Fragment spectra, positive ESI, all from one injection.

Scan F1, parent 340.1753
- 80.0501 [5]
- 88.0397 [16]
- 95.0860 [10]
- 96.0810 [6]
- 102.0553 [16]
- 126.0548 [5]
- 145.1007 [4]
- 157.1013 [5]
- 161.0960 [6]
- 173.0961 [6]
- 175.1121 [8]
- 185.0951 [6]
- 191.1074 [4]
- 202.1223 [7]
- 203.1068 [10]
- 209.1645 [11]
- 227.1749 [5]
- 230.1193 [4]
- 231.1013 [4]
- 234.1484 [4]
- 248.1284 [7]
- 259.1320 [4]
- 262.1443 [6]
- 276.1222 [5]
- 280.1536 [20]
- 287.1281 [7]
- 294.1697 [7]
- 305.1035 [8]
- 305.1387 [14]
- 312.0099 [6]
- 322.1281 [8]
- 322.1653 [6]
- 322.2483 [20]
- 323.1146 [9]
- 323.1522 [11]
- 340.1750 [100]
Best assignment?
Best ion formula, uncertain: C17H26NO6+. (p = 0.69). RT 270 s.
Peak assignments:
m/z 340.1750 precursor
m/z 322.1653 C17H24NO5+
m/z 305.1387 C17H21O5+
m/z 287.1281 C17H19O4+
m/z 262.1443 C15H20NO3+
m/z 248.1284 C14H18NO3+
m/z 231.1013 C14H15O3+
m/z 203.1068 C13H15O2+
m/z 202.1223 C13H16NO+
m/z 191.1074 C12H15O2+
m/z 175.1121 C12H15O+
m/z 173.0961 C12H13O+
m/z 161.0960 C11H13O+
m/z 157.1013 C12H13+
m/z 126.0548 C6H8NO2+
m/z 102.0553 C4H8NO2+
m/z 96.0810 C6H10N+
m/z 95.0860 C7H11+
m/z 88.0397 C3H6NO2+
m/z 80.0501 C5H6N+

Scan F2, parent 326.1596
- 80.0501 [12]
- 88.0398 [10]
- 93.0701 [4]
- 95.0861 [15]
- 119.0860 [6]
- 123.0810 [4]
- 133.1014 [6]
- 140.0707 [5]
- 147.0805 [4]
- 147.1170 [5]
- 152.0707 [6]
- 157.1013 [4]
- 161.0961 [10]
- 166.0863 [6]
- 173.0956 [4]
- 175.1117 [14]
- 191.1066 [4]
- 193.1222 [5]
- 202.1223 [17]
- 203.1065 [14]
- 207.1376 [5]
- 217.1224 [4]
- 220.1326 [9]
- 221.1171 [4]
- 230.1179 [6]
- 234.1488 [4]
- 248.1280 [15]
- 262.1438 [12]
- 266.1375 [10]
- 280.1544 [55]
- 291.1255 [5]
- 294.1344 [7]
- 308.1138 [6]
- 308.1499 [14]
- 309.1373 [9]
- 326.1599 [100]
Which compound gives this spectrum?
Likely formula C16H23NO6 ([M+H]+, ion C16H24NO6+). Likely class: Carboxylic acids and derivatives. (p = 0.86). RT 276 s.
Peak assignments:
m/z 326.1599 precursor
m/z 308.1499 C16H22NO5+
m/z 294.1344 C15H20NO5+
m/z 280.1544 C15H22NO4+
m/z 262.1438 C15H20NO3+
m/z 248.1280 C14H18NO3+
m/z 234.1488 C14H20NO2+
m/z 230.1179 C14H16NO2+
m/z 221.1171 C13H17O3+
m/z 217.1224 C14H17O2+
m/z 207.1376 C13H19O2+
m/z 203.1065 C13H15O2+
m/z 202.1223 C13H16NO+
m/z 193.1222 C12H17O2+
m/z 191.1066 C12H15O2+
m/z 175.1117 C12H15O+
m/z 166.0863 C9H12NO2+
m/z 161.0961 C11H13O+
m/z 157.1013 C12H13+
m/z 152.0707 C8H10NO2+
m/z 147.1170 C11H15+
m/z 147.0805 C10H11O+
m/z 140.0707 C7H10NO2+
m/z 123.0810 C8H11O+
m/z 119.0860 C9H11+
m/z 95.0861 C7H11+
m/z 93.0701 C7H9+
m/z 88.0398 C3H6NO2+
m/z 80.0501 C5H6N+

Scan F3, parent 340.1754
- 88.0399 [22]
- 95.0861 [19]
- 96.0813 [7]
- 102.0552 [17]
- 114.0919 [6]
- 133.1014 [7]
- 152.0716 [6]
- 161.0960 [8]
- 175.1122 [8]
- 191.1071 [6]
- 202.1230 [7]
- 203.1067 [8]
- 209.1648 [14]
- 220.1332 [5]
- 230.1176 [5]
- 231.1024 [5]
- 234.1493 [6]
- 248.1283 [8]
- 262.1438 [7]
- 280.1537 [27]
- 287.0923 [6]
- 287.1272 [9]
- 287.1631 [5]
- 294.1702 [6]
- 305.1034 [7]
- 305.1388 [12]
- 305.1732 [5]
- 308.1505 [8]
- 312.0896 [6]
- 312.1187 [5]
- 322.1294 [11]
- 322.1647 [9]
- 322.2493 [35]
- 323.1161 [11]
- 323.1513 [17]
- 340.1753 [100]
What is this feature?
Best ion formula, uncertain: C17H26NO6+. (p = 0.69). RT 276 s.
Peak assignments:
m/z 340.1753 precursor
m/z 322.1647 C17H24NO5+
m/z 308.1505 C16H22NO5+
m/z 305.1388 C17H21O5+
m/z 294.1702 C16H24NO4+
m/z 262.1438 C15H20NO3+
m/z 248.1283 C14H18NO3+
m/z 234.1493 C14H20NO2+
m/z 231.1024 C14H15O3+
m/z 230.1176 C14H16NO2+
m/z 220.1332 C13H18NO2+
m/z 203.1067 C13H15O2+
m/z 202.1230 C13H16NO+
m/z 191.1071 C12H15O2+
m/z 175.1122 C12H15O+
m/z 161.0960 C11H13O+
m/z 152.0716 C8H10NO2+
m/z 114.0919 C6H12NO+
m/z 102.0552 C4H8NO2+
m/z 96.0813 C6H10N+
m/z 95.0861 C7H11+
m/z 88.0399 C3H6NO2+

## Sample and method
Source given for the study: environmental samples
Mass spectrometer: Q Exactive
Preparation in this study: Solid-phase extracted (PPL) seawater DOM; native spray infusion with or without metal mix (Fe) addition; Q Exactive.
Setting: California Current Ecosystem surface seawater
Treatment: no metal added
Material: surface seawater DOM (PPL extract)
Method: native electrospray, Q Exactive
Project: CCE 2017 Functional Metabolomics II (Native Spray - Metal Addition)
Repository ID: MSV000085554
